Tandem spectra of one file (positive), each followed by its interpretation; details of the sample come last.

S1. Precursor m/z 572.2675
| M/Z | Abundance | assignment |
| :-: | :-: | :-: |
| 107.049 | 23 |  |
| 131.049 | 34 |  |
| 137.059 | 25 |  |
| 147.044 | 25 |  |
| 151.075 | 48 | C9H11O2+ |
| 161.059 | 60 | C10H9O2+ |
| 163.075 | 241 | C10H11O2+ |
| 167.070 | 999 | C9H11O3+ |
| 168.073 | 46 |  |
| 177.091 | 43 | C11H13O2+ |
| 179.070 | 51 | C10H11O3+ |
| 181.085 | 111 | C10H13O3+ |
| 187.075 | 35 |  |
| 193.085 | 348 | C11H13O3+ |
| 201.090 | 31 |  |
| 219.101 | 35 |  |
| 233.116 | 77 | C14H17O3+ |
| 237.111 | 49 | C13H17O4+ |
| 249.111 | 182 | C14H17O4+ |
| 250.115 | 183 |  |
| 251.117 | 27 |  |
| 323.126 | 47 |  |
| 355.152 | 73 |  |
Best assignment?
[M+NH4]+ of C27H38O12; a weak lead is Ssioriside, COc1cc(CC(CO)C(COC2OCC(O)C(O)C2O)Cc2cc(OC)c(O)c(OC)c2)cc(OC)c1O or something close to it. Class: Lignan glycosides. Confidence 0.68. RT 454 s.
Possible structures for C27H38O12 [M+NH4]+ (probability): Ssioriside, COc1cc(CC(CO)C(COC2OCC(O)C(O)C2O)Cc2cc(OC)c(O)c(OC)c2)cc(OC)c1O, p=68%; not listed, p=32%

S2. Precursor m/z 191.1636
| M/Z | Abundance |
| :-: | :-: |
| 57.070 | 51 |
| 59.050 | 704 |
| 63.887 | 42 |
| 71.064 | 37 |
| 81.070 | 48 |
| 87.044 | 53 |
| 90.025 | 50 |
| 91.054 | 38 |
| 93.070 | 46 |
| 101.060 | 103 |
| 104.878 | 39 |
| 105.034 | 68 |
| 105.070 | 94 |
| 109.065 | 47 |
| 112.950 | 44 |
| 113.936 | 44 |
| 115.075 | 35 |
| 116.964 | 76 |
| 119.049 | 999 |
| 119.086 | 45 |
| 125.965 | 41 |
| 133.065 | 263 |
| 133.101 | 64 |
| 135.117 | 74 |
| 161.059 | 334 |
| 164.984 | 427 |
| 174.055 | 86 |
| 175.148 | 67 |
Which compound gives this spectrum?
Ion formula probably C10H23O3+. Some main peaks are unassigned, so the spectrum may be mixed. RT 453 s.

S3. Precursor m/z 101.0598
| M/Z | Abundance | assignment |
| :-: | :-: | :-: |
| 55.055 | 880 | C4H7+ |
| 56.058 | 48 |  |
| 56.965 | 52 |  |
| 57.070 | 99 | C4H9+ |
| 58.066 | 167 |  |
| 59.050 | 399 | C3H7O+ |
| 59.061 | 97 |  |
| 60.045 | 79 |  |
| 72.081 | 73 |  |
| 72.917 | 46 |  |
| 74.061 | 248 |  |
| 74.097 | 409 |  |
| 76.961 | 33 |  |
| 83.050 | 740 | C5H7O+ |
| 84.053 | 46 |  |
| 93.058 | 75 |  |
| 101.060 | 999 | C5H9O2+ precursor |
Identity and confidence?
Likely 5-valerolactone, O=C1CCCCO1 or a close isomer (C5H8O2, [M+H]+). Confidence 0.72. RT 452 s.
Possible structures for C5H8O2 [M+H]+ (probability): 5-valerolactone, O=C1CCCCO1, p=48%; pent-3-enoic acid, CC=CCC(=O)O, p=5%; Gamma-Valerolactone, CC1CCC(=O)O1, p=5%; 3,3-Dimethylacrylic acid, CC(C)=CC(=O)O, p=5%; not listed, p=37%

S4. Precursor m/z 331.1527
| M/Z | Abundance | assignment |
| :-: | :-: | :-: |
| 57.070 | 61 | C4H9+ |
| 81.070 | 59 | C6H9+ |
| 88.076 | 69 |  |
| 90.024 | 64 |  |
| 91.054 | 996 | C7H7+ |
| 98.984 | 999 |  |
| 114.092 | 275 |  |
| 137.060 | 129 | C8H9O2+ |
| 149.023 | 642 | C8H5O3+ |
| 149.060 | 83 | C9H9O2+ |
| 151.076 | 393 | C9H11O2+ |
| 163.075 | 78 | C10H11O2+ |
| 165.090 | 67 | C10H13O2+ |
| 209.118 | 100 | C12H17O3+ |
| 211.076 | 102 | C14H11O2+ |
| 219.100 | 62 | C13H15O3+ |
| 227.105 | 107 | C15H15O2+ |
| 237.092 | 62 | C16H13O2+ |
| 253.086 | 223 | C16H13O3+ |
| 255.099 | 105 | C16H15O3+ |
| 266.876 | 81 |  |
| 277.119 | 88 |  |
| 285.113 | 74 | C17H17O4+ |
| 294.825 | 64 |  |
| 308.900 | 285 |  |
Annotation?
Ion C19H23O5+, likely [M+H]+ of C19H22O5; structure open. Confidence 0.85. RT 454 s.

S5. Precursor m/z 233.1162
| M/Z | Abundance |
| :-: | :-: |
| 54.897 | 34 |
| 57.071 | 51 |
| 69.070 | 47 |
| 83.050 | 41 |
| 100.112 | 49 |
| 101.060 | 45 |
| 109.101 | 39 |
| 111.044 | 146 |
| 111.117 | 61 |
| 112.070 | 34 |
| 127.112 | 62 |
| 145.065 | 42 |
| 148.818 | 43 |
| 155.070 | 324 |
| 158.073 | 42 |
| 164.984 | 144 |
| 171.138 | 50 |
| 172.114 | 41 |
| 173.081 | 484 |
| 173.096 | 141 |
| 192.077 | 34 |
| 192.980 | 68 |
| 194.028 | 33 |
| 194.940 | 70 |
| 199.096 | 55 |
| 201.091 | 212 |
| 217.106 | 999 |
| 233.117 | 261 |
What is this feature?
Ion formula probably C14H17O3+. A better scan would help confirm this. Some main peaks are unassigned, so the spectrum may be mixed. RT 453 s.

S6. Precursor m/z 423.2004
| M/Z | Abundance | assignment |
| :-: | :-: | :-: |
| 107.049 | 47 | C7H7O+ |
| 131.049 | 52 | C9H7O+ |
| 133.064 | 45 | C9H9O+ |
| 145.064 | 23 |  |
| 151.075 | 28 |  |
| 161.059 | 85 | C10H9O2+ |
| 163.075 | 159 | C10H11O2+ |
| 167.070 | 999 | C9H11O3+ |
| 168.073 | 60 |  |
| 175.075 | 24 |  |
| 181.086 | 59 | C10H13O3+ |
| 187.075 | 26 |  |
| 193.085 | 215 | C11H13O3+ |
| 201.091 | 29 |  |
| 219.101 | 25 |  |
| 233.117 | 29 |  |
| 237.112 | 28 |  |
| 263.106 | 23 |  |
Annotation?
Tentatively 5,5'-Dimethoxysecoisolariciresinol, COc1cc(CC(CO)C(CO)Cc2cc(OC)c(O)c(OC)c2)cc(OC)c1O (C22H30O8, [M+H]+). Class: Dibenzylbutane lignans. Confidence 0.56. RT 454 s.
Possible structures for C22H30O8 [M+H]+ (probability): 5,5'-Dimethoxysecoisolariciresinol, COc1cc(CC(CO)C(CO)Cc2cc(OC)c(O)c(OC)c2)cc(OC)c1O, p=56%; COc1cc(CC(O)C(O)CC(O)CCc2cc(OC)c(O)c(OC)c2)ccc1O, p=4%; not listed, p=40%

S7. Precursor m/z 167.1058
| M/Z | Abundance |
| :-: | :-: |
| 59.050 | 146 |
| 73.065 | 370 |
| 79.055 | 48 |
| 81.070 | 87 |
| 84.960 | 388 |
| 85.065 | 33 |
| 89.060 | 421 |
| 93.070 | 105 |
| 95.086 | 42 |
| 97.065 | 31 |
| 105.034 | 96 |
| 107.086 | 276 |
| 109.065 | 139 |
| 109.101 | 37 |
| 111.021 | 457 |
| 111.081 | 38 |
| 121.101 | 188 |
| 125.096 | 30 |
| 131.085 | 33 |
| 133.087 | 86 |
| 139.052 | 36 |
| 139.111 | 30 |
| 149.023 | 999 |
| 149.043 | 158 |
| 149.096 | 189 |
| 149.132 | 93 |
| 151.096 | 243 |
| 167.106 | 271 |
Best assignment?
Ion C10H15O2+, likely [M+H]+ of C10H14O2; structure open. RT 452 s.

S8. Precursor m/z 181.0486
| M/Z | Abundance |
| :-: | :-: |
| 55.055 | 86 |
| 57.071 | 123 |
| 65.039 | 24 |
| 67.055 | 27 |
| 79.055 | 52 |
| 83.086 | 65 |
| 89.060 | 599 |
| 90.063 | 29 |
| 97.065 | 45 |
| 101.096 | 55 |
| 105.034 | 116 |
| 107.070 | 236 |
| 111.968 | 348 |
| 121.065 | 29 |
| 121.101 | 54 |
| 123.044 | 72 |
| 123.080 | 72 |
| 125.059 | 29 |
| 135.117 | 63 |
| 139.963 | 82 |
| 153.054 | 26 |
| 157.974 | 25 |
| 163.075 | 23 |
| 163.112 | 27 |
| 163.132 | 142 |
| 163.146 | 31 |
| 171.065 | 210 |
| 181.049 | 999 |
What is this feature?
Ion formula probably C9H9O4+. RT 452 s.

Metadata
Listed for the study as a whole: Bacteria, Fungi
MS platform: Q Exactive Plus
Sample: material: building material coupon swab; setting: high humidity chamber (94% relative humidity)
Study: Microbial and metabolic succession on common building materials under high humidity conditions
